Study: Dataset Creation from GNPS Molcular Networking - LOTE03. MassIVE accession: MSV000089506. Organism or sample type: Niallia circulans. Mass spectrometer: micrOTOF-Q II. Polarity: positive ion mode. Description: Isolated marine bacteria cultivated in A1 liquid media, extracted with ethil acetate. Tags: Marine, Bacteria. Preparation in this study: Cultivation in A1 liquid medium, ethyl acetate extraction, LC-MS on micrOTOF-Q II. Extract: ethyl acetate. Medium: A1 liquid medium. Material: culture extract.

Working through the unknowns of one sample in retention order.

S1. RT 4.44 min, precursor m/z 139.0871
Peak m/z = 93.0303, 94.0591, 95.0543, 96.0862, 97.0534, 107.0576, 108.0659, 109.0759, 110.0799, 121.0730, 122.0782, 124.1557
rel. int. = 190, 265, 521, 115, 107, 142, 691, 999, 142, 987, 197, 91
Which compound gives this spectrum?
Tentative composition C7H11N2O+. This scan alone may not settle the call. Much of the strong signal is not assigned to this ion.

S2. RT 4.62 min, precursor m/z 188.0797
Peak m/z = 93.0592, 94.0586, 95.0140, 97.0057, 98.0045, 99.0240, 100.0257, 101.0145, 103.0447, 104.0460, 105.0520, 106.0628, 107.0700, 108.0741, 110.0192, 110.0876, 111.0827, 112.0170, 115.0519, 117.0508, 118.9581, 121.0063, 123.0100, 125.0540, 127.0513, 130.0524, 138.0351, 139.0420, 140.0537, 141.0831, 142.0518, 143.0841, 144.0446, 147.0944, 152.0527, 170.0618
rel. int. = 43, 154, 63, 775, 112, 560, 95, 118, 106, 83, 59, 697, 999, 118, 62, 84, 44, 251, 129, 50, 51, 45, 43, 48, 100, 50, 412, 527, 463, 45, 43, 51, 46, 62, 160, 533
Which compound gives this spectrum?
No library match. No confident formula. Small ions: 107.0700 C4H11O3+.

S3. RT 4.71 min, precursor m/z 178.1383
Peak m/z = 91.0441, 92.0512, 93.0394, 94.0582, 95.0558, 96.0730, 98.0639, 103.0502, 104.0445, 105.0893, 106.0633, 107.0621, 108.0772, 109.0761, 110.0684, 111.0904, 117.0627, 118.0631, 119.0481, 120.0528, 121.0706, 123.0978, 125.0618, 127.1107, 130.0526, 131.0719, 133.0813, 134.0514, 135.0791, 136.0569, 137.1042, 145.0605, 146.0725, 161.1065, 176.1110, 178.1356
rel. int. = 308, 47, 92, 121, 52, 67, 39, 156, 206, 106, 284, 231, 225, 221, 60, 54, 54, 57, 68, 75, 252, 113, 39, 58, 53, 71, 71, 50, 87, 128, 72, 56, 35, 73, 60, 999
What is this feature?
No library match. No confident formula. Precursor loses C2H7N to 133.0813.
